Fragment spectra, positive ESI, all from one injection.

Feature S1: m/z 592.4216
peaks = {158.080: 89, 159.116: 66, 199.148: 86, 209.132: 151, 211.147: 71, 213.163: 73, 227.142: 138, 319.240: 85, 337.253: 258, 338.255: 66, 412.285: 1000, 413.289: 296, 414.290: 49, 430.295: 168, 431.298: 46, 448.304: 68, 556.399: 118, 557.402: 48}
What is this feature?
C34H58NO7+; most likely C34H57NO7 as [M+H]+. No structure assigned. tR 8.0 min.

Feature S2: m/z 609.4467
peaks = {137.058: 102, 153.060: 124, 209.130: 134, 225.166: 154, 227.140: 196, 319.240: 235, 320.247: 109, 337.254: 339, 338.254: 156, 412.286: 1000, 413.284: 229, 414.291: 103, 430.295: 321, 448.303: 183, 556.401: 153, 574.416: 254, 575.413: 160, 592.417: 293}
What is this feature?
Best ion formula, uncertain: C34H61N2O7+. Another ion of the same compound would help confirm this. tR 8.0 min.

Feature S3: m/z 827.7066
peaks = {132.102: (575, "C6H14NO2+"), 133.105: 35, 265.252: 26, 350.341: (67, "C23H44NO+"), 351.344: 21, 378.336: 26, 396.348: (1000, "C24H46NO3+"), 397.351: 248, 398.352: 31, 414.359: (852, "C24H48NO4+"), 415.360: 237, 416.363: 46, 436.338: 37}
Annotation?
Best ion formula, uncertain: C48H95N2O8+. Another ion of the same compound would help confirm this. tR 8.2 min.

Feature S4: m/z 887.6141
peaks = {123.043: 23, 136.076: (322, "C8H10NO+"), 137.078: 37, 147.046: 28, 165.055: (263, "C9H9O3+"), 166.058: 21, 182.082: (717, "C9H12NO3+"), 183.084: 78, 263.237: 32, 398.305: 25, 444.312: (1000, "C27H42NO4+"), 445.314: 304, 446.317: 62}
Annotation?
Best ion formula, uncertain: C54H83N2O8+. tR 8.4 min.

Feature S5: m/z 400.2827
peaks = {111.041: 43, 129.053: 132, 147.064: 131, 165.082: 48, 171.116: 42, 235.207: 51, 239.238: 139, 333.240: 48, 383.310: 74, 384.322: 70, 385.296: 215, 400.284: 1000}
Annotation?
Best ion formula, uncertain: C23H39NNaO3+. Another ion of the same compound would help confirm this. tR 8.6 min.

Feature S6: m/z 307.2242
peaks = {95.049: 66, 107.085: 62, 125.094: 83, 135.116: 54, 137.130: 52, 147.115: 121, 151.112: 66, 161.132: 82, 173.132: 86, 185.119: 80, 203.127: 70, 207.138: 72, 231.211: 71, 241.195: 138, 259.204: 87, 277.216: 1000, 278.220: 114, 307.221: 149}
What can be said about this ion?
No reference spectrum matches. Formula: undetermined. Low-mass fragments fit 161.132 C12H17+, 107.085 C8H11+. tR 9.0 min.

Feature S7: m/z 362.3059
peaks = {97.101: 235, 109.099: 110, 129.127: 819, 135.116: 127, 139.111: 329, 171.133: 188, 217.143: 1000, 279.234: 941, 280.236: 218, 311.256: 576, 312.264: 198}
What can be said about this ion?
Best ion formula, uncertain: C23H40NO2+. Another ion of the same compound would help confirm this. tR 9.1 min.

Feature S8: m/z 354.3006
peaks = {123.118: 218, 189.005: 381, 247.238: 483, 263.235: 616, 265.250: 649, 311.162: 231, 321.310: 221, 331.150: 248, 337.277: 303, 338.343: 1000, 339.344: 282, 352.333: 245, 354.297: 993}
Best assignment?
Best ion formula, uncertain: C21H40NO3+. tR 9.2 min.

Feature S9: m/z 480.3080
peaks = {177.115: 68, 195.117: (47, "C15H15+"), 293.254: 48, 333.243: (58, "C21H33O3+"), 480.307: (1000, "C28H43NNaO4+ (precursor)")}
Which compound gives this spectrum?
C28H43NNaO4+; most likely C28H43NO4 as [M+Na]+. No structure assigned. Another ion of the same compound would help confirm this. tR 9.2 min.

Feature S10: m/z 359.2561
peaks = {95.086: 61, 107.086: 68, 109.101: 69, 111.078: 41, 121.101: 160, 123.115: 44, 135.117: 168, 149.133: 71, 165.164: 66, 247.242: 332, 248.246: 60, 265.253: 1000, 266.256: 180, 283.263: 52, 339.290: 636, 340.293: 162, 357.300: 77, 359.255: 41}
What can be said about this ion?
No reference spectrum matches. Formula: undetermined. Low-mass fragments fit 165.164 C12H21+, 149.133 C11H17+, 135.117 C10H15+, 121.101 C9H13+, 109.101 C8H13+, 107.086 C8H11+, 95.086 C7H11+. tR 9.3 min.

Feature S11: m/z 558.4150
peaks = {105.070: (90, "C8H9+"), 158.079: 92, 175.148: (70, "C13H19+"), 176.147: 66, 187.143: 76, 189.123: 60, 201.165: (285, "C15H21+"), 215.176: 85, 227.172: 73, 278.175: (61, "C16H24NO3+"), 321.259: (87, "C24H33+"), 339.267: (108, "C24H35O+"), 340.271: 67, 355.195: 65, 411.220: 62, 414.299: (1000, "C26H40NO3+"), 415.301: 266, 416.305: 119}
What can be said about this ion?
Best ion formula, uncertain: C34H56NO5+. tR 9.3 min.

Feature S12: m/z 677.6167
peaks = {247.119: 36, 333.240: 21, 337.270: (192, "C19H38NaO3+"), 338.266: 29, 350.302: (1000, "C20H41NNaO2+"), 351.305: 185, 352.305: 47, 363.249: 25, 365.265: 37, 367.228: 78, 367.282: 64}
Which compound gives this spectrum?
Best ion formula, uncertain: C40H82N2NaO4+. tR 9.6 min.

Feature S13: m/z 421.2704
peaks = {98.985: 182, 155.011: 674, 156.015: 59, 223.112: (55, "C16H15O+"), 267.268: (299, "C18H35O+"), 268.277: 85, 419.275: 1000}
Which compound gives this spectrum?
Best ion formula, uncertain: C26H38NaO3+. Another ion of the same compound would help confirm this. tR 9.6 min.

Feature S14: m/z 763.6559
peaks = {118.086: (269, "C5H12NO2+"), 124.088: 27, 184.074: 31, 265.252: 24, 336.327: 36, 382.332: (1000, "C23H44NO3+"), 383.335: 232, 384.338: 29, 391.283: (68, "C24H39O4+"), 392.284: 49, 404.313: 50}
What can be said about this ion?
Best ion formula, uncertain: C46H87N2O6+. tR 9.8 min.

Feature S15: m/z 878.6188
peaks = {252.267: (269, "C17H34N+"), 253.269: 75, 264.268: (1000, "C18H34N+"), 265.272: 204, 272.258: (75, "C16H34NO2+"), 282.278: (120, "C18H36NO+"), 313.272: (72, "C19H37O3+"), 452.307: (171, "C33H40O+•"), 506.490: (132, "C33H64NO2+"), 518.488: 181, 519.492: 79, 520.507: (73, "C34H66NO2+"), 536.503: (704, "C34H66NO3+"), 537.503: 179, 554.507: 221, 860.608: (430, "C46H86NO13+ loss of H2O"), 861.619: (182, "C46H87NO13+•"), 862.616: 83}
Best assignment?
Tentatively the lipid Hex2Cer 34:1;O3 (C46H87NO14, [M+H]+). tR 10.1 min.

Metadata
Source: Homo sapiens
Instrument: maXis
Study design: Fecal samples from people with cystic fibrosis were profiled by LC-MS for GNPS analysis.
Run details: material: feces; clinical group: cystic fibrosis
Project: CF Fecal study
Tags: cystic fibrosis, fecal
